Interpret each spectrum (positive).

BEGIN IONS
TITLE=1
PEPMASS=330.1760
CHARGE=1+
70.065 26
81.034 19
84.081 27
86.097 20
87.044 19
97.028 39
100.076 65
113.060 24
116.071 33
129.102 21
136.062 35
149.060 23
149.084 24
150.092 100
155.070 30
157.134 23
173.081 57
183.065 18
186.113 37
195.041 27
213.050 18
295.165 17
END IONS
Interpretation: Best ion formula, uncertain: C12H28NO9+. This scan alone may not settle the call. (p = 0.89). RT = 0.5 min.
Peak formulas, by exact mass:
- 186.113 C9H16NO3+
- 183.065 C9H11O4+
- 173.081 C8H13O4+
- 155.070 C8H11O3+
- 150.092 C9H12NO+
- 149.060 C9H9O2+
- 113.060 C6H9O2+
- 97.028 C5H5O2+
- 87.044 C4H7O2+
- 81.034 C5H5O+

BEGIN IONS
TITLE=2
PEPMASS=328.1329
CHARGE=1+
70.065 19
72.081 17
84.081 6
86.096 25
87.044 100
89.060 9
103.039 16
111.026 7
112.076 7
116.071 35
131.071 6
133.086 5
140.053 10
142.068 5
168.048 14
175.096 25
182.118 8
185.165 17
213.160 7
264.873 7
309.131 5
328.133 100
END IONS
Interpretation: Tentative formulas, best first: C14H22N3O4S+ 0.26. Small ions: 131.071 C6H11O3+, 116.071 C5H10NO2+, 112.076 C6H10NO+, 103.039 C4H7O3+, 89.060 C4H9O2+, 87.044 C4H7O2+, 86.096 C5H12N+, 84.081 C5H10N+, 72.081 C4H10N+, 70.065 C4H8N+. RT = 2.1 min

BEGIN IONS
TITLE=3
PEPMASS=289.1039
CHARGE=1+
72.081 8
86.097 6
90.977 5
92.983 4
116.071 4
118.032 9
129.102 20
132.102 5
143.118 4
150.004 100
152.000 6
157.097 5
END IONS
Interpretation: Tentative formulas, best first: C12H21N2O2S2+ 0.17. Small ions: 132.102 C6H14NO2+, 129.102 C6H13N2O+, 86.097 C5H12N+, 72.081 C4H10N+. RT = 2.2 min

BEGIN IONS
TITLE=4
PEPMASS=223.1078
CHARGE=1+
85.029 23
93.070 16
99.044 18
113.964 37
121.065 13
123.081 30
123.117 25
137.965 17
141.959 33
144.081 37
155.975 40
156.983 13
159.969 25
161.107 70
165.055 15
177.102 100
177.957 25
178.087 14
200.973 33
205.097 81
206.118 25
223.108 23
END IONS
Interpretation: Ion C11H15N2O3+, likely [M+H]+ of C11H14N2O3; structure open. (p = 0.72). RT = 2.3 min.
Peak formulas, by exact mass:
- 223.108 precursor
- 205.097 C11H13N2O2+
- 178.087 C10H12NO2+
- 177.102 C10H13N2O+
- 165.055 C9H9O3+
- 161.107 C10H13N2+
- 144.081 C10H10N+
- 123.117 C9H15+
- 123.081 C8H11O+
- 121.065 C8H9O+
- 99.044 C5H7O2+
- 93.070 C7H9+
- 85.029 C4H5O2+

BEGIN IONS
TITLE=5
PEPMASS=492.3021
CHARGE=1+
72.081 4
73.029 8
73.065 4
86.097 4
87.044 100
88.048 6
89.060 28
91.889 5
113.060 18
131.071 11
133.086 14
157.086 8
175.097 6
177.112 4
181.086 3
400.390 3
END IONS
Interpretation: Tentatively OCCOCCOCCOCCOCCOOCCOCCOCCOCCOCCO or a related isomer (C20H42O12, [M+NH4]+). Class: Organooxygen compounds. (p = 0.52). RT = 2.5 min.
Possible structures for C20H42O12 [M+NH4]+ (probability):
- OCCOCCOCCOCCOCCOOCCOCCOCCOCCOCCO: 0.19
- other: 0.81
Peak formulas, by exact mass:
- 175.097 C8H15O4+
- 157.086 C8H13O3+
- 133.086 C6H13O3+
- 131.071 C6H11O3+
- 113.060 C6H9O2+
- 89.060 C4H9O2+
- 87.044 C4H7O2+
- 73.065 C4H9O+
- 73.029 C3H5O2+

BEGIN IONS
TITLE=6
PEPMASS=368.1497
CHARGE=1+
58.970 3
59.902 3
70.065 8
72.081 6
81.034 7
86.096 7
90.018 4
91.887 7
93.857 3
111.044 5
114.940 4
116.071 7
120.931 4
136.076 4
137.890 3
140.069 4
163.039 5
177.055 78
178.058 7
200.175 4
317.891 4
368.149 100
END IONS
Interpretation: Tentative formulas, best first: C21H22NO5+ 0.52. Under C21H22NO5+: peaks explained: 177.055 C10H9O3+, 163.039 C9H7O3+, 136.076 C8H10NO+, 116.071 C5H10NO2+, 111.044 C6H7O2+, 90.018 C2H4NO3+, 86.096 C5H12N+, 81.034 C5H5O+, 72.081 C4H10N+, 70.065 C4H8N+. RT = 2.6 min

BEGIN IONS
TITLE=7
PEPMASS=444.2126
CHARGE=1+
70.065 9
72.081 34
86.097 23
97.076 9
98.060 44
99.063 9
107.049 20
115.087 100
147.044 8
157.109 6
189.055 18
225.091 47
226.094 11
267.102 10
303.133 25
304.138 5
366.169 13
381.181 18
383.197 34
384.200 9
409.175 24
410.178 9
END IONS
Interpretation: Tentative formulas, best first: C23H30N3O6+ 0.64. If right, neutral C23H29N3O6, [M+H]+. Under C23H30N3O6+: fragment formulas: 409.175 C23H25N2O5+, 383.197 C22H27N2O4+, 381.181 C22H25N2O4+, 366.169 C22H24NO4+, 303.133 C16H19N2O4+, 267.102 C17H15O3+, 225.091 C15H13O2+, 189.055 C11H9O3+, 147.044 C9H7O2+, 115.087 C5H11N2O+, 107.049 C7H7O+, 98.060 C5H8NO+, 97.076 C5H9N2+, 86.097 C5H12N+, 72.081 C4H10N+, 70.065 C4H8N+. Precursor loses H2O + NH3 to 409.175. RT = 2.8 min

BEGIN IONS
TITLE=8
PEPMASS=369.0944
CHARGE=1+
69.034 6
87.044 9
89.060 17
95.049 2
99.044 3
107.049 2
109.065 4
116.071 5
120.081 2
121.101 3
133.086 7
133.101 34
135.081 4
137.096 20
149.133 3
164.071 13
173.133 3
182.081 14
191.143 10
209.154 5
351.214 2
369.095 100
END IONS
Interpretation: Ion C18H18NaO7+, likely [M+Na]+ of C18H18O7; structure open. This ion alone may not settle the call. (p = 0.74). RT = 2.9 min.
Peak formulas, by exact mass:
- 369.095 precursor
- 137.096 C9H13O+
- 135.081 C9H11O+
- 133.101 C10H13+
- 133.086 C6H13O3+
- 121.101 C9H13+
- 109.065 C7H9O+
- 107.049 C7H7O+
- 99.044 C5H7O2+
- 95.049 C6H7O+
- 89.060 C4H9O2+
- 87.044 C4H7O2+
- 69.034 C4H5O+

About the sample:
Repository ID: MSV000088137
